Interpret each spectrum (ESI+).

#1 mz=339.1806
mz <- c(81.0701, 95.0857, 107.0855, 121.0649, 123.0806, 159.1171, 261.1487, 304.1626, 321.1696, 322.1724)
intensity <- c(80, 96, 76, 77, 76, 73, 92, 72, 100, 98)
assignment <- c("C6H9+", "C7H11+", "C8H11+", "C8H9O+", "C8H11O+", "C12H15+ loss of C6H12O6", "C16H21O3+ loss of C2H6O3", NA, "C18H25O5+ loss of H2O", NA)
Call: Tentative composition C18H27O6+. Estimated probability 0.89. Elutes at 478 s.

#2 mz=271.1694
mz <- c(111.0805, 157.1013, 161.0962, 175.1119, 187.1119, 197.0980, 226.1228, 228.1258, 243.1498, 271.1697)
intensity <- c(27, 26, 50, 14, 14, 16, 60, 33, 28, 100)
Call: Ion formula C18H23O2+; adduct and structure open. Elutes at 547 s.

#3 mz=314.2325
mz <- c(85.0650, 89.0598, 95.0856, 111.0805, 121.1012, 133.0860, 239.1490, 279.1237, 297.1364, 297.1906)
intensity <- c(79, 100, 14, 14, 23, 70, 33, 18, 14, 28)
assignment <- c("C5H9O+", NA, "C7H11+", "C7H11O+", "C9H13+ loss of C8H19NO4", NA, NA, NA, NA, NA)
Call: Likely formula C17H28O4 ([M+NH4]+, ion C17H32NO4+). Estimated probability 0.82. Elutes at 198 s.

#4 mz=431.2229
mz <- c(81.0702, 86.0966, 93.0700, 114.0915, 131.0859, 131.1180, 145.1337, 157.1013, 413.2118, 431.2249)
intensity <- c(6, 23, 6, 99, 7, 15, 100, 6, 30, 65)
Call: Neutral losses: H2O to 413.2118. Low-mass fragments fit 157.1013 C12H13+, 145.1337 C7H17N2O+, 131.1180 C6H15N2O+, 131.0859 C10H11+, 114.0915 C6H12NO+, 93.0700 C7H9+, 86.0966 C5H12N+, 81.0702 C6H9+. Formula candidates: C22H37Cl2N2O2+ (97% of fragment height); C21H31N6O2S+ (97% of fragment height). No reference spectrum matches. Elutes at 408 s.

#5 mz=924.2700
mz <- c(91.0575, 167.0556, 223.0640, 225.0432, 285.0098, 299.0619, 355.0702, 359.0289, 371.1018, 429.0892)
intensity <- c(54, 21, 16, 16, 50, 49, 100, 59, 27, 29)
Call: Reads as siloxane background ion. Estimated probability 0.95. Elutes at 659 s.

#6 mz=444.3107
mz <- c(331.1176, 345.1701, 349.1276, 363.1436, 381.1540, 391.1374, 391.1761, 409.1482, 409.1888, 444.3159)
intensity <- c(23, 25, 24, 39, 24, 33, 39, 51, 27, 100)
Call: No confident formula. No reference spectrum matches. Elutes at 334 s.

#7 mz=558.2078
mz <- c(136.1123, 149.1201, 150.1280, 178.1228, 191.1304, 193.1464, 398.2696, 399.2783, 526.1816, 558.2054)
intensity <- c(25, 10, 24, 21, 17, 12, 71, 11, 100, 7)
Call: Neutral losses: CH4O to 526.1816. Low-mass fragments fit 150.1280 C10H16N+, 136.1123 C9H14N+. No confident formula. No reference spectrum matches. Elutes at 443 s.

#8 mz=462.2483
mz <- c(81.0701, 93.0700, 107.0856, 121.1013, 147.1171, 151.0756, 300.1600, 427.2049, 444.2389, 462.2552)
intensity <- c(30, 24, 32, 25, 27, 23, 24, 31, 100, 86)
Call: Neutral losses: H2O to 444.2389. Low-mass fragments fit 151.0756 C9H11O2+, 147.1171 C11H15+, 121.1013 C9H13+, 107.0856 C8H11+, 93.0700 C7H9+, 81.0701 C6H9+. No confident formula. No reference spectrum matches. Elutes at 525 s.

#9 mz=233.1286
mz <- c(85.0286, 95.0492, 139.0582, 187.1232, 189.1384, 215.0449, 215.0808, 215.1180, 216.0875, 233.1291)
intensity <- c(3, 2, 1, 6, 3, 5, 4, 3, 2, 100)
assignment <- c("C4H5O2+ loss of C9H12N2", "C6H7O+ loss of C7H10N2O", NA, "C12H15N2+ loss of CH2O2", "C12H17N2+ loss of CO2", NA, NA, "C13H15N2O+ loss of H2O", NA, "C13H17N2O2+ (precursor)")
Call: Likely formula C13H16N2O2 ([M+H]+, ion C13H17N2O2+). Estimated probability 0.74. Elutes at 120 s.

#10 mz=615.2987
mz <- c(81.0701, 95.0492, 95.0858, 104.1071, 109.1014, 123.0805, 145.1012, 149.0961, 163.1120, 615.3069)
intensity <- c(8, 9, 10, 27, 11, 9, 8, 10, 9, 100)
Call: Low-mass fragments fit 163.1120 C11H15O+, 149.0961 C10H13O+, 145.1012 C11H13+, 123.0805 C8H11O+, 109.1014 C8H13+, 104.1071 C5H14NO+, 95.0858 C7H11+, 95.0492 C6H7O+, 81.0701 C6H9+. No confident formula. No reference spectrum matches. Elutes at 615 s.

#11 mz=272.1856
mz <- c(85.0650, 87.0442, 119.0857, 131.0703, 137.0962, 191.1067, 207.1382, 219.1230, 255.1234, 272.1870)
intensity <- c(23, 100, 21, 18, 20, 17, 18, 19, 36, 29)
assignment <- c("C5H9O+ loss of C9H17NO3", "C4H7O2+ loss of C10H19NO2", "C9H11+ loss of C5H15NO4", "C6H11O3+ loss of C8H15NO", "C9H13O+ loss of C5H13NO3", "C12H15O2+ loss of C2H11NO2", "C13H19O2+ loss of CH7NO2", NA, NA, "C14H26NO4+ (precursor)")
Call: Tentative composition C14H26NO4+. Estimated probability 0.82. Elutes at 135 s.

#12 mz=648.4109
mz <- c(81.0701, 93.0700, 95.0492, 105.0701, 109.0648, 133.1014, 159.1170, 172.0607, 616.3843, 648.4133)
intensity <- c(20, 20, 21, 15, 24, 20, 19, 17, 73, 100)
assignment <- c("C6H9+", "C7H9+", "C6H7O+", "C8H9+", "C7H9O+", "C10H13+", "C12H15+", "C7H10NO4+", "C35H54NO8+ loss of CH4O", "C36H58NO9+ (precursor)")
Call: Tentative composition C36H58NO9+. Estimated probability 0.70. Elutes at 470 s.

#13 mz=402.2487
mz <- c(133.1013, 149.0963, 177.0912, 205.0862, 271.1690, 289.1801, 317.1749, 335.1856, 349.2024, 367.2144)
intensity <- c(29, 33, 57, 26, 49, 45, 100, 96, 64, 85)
assignment <- c("C10H13+", "C10H13O+", "C11H13O2+", "C12H13O3+ loss of C8H23NO4", "C18H23O2+ loss of C2H13NO5", "C18H25O3+ loss of C2H11NO4", "C19H25O4+ loss of CH11NO3", "C19H27O5+ loss of CH9NO2", NA, NA)
Call: Tentative composition C20H36NO7+. Estimated probability 0.59. Elutes at 518 s.

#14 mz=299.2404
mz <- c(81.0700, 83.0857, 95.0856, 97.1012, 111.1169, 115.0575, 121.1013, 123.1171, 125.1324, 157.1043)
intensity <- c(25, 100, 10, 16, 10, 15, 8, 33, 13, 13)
assignment <- c("C6H9+", "C6H11+", "C7H11+", "C7H13+", "C8H15+ loss of C10H20OS", "C6H11S+ loss of C12H24O", "C9H13+ loss of C9H22OS", "C9H15+ loss of C9H20OS", "C9H17+ loss of C9H18OS", "C9H17S+ loss of C9H18O")
Call: Tentative composition C18H35OS+. Estimated probability 0.68. Elutes at 655 s.

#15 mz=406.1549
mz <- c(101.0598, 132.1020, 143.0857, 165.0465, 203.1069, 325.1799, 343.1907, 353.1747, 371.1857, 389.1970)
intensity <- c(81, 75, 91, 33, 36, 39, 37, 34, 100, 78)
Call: Low-mass fragments fit 143.0857 C11H11+, 132.1020 C6H14NO2+, 101.0598 C5H9O2+. No confident formula. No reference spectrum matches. Elutes at 446 s.

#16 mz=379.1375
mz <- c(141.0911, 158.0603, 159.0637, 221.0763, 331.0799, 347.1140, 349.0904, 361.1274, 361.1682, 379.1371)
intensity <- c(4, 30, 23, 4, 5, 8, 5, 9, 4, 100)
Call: Neutral losses: H2O to 361.1274. Low-mass fragments fit 141.0911 C8H13O2+. No confident formula. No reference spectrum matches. Elutes at 296 s.

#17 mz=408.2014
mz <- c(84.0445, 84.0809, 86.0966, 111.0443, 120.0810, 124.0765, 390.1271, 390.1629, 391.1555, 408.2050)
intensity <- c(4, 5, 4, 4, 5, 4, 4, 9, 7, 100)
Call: Low-mass fragments fit 120.0810 C8H10N+, 111.0443 C6H7O2+, 86.0966 C5H12N+, 84.0809 C5H10N+, 84.0445 C4H6NO+. No confident formula. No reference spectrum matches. Elutes at 41 s.

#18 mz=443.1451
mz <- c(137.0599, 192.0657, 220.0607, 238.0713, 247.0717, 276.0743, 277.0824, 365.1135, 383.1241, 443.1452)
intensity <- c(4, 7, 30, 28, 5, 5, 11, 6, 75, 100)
assignment <- c("C8H9O2+", "C10H10NO3+", "C11H10NO4+", "C11H12NO5+", "C12H11N2O4+ loss of C10H12O4", NA, "C13H13N2O5+ loss of C9H10O3", "C20H17N2O5+ loss of C2H6O3", "C20H19N2O6+ loss of C2H4O2", "C22H23N2O8+ (precursor)")
Call: Tentative composition C22H23N2O8+. Estimated probability 0.82. Elutes at 438 s.

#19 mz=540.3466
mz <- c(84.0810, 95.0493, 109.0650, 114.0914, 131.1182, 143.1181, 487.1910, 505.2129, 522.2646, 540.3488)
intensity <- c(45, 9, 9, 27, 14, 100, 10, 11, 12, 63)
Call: Low-mass fragments fit 143.1181 C7H15N2O+, 131.1182 C6H15N2O+, 114.0914 C6H12NO+, 109.0650 C7H9O+, 95.0493 C6H7O+, 84.0810 C5H10N+. Formula candidates: C28H50N3O5S+ (86% of fragment height). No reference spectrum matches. Elutes at 368 s.

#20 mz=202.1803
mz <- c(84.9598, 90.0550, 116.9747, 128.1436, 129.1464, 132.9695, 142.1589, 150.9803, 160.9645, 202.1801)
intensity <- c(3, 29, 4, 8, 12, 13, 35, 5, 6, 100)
assignment <- c(NA, "C3H8NO2+ loss of C8H16", NA, "C8H18N+ loss of C3H6O2", NA, NA, "C9H20N+ loss of C2H4O2", NA, NA, "C11H24NO2+ (precursor)")
Call: Likely formula C11H23NO2 ([M+H]+, ion C11H24NO2+). Estimated probability 0.82. Elutes at 30 s.

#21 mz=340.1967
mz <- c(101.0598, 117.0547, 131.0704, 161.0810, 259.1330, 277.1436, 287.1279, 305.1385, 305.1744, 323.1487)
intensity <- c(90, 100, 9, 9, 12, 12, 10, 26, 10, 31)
assignment <- c("C5H9O2+", "C5H9O3+", "C6H11O3+", "C7H13O4+ loss of C7H17NO4", NA, NA, NA, NA, NA, NA)
Call: Likely formula C14H26O8 ([M+NH4]+, ion C14H30NO8+). Estimated probability 0.88. Elutes at 331 s.

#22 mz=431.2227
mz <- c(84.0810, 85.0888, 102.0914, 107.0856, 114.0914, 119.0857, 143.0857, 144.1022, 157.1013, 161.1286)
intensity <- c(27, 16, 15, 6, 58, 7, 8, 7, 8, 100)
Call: Low-mass fragments fit 161.1286 C7H17N2O2+, 157.1013 C12H13+, 144.1022 C7H14NO2+, 143.0857 C11H11+, 119.0857 C9H11+, 114.0914 C6H12NO+, 107.0856 C8H11+, 102.0914 C5H12NO+, 84.0810 C5H10N+. No confident formula. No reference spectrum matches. Elutes at 524 s.

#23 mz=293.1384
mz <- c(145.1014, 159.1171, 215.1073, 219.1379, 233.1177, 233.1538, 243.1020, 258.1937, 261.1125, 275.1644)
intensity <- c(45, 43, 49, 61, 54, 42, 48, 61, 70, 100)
assignment <- c("C11H13+ loss of C5H8O5", "C12H15+ loss of C4H6O5", "C14H15O2+ loss of C2H6O3", "C14H19O2+ loss of C2H2O3", "C14H17O3+ loss of C2H4O2", NA, "C15H15O3+ loss of CH6O2", NA, "C15H17O4+ loss of CH4O", NA)
Call: Tentative composition C16H21O5+. Estimated probability 0.80. Elutes at 507 s.
Possible structures for C16H20O5 [M+H]+ (probability): Methoxyamericanolide A, COC12CC(C)C34OC3CC3(C)OC34CC1=C(C)C(=O)O2 (0.38); something else (0.62)

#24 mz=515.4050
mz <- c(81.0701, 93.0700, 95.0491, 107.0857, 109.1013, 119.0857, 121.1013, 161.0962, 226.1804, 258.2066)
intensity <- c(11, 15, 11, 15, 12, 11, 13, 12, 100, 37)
assignment <- c("C6H9+", "C7H9+", "C6H7O+", "C8H11+", "C8H13+", "C9H11+", "C9H13+", "C11H13O+", "C13H24NO2+", "C14H28NO3+")
Call: Tentative composition C28H55N2O6+. Another ion of the same compound would help confirm this. Estimated probability 0.67. Elutes at 538 s.

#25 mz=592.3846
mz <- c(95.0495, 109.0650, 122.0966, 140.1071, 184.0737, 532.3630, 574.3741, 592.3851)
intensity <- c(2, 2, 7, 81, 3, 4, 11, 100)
assignment <- c(NA, NA, "C8H12N+", "C8H14NO+", NA, "C31H50NO6+ loss of C2H4O2", "C33H52NO7+ loss of H2O", "C33H54NO8+ (precursor)")
Call: Tentative composition C33H54NO8+. This scan alone may not settle the call. Estimated probability 0.76. Elutes at 395 s.

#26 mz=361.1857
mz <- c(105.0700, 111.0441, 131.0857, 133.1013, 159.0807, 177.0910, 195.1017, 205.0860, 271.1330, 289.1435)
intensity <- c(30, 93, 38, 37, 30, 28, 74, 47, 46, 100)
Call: Formula candidates: C17H29O8+ (90% of fragment height). Under C17H29O8+: assigned ions: 289.1435 C17H21O4+, 271.1330 C17H19O3+, 195.1017 C11H15O3+, 177.0910 C11H13O2+, 159.0807 C11H11O+, 133.1013 C10H13+, 131.0857 C10H11+, 111.0441 C6H7O2+, 105.0700 C8H9+. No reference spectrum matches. Elutes at 146 s.

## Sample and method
Source given for the study: Ocean Environmental Samples
MS platform: Q Exactive
Study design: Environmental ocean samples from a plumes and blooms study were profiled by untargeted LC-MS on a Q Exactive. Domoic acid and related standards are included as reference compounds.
Method: Q Exactive LC-MS
Dataset: 220420 PlumesBlooms EnvMetabOrbi
Accession: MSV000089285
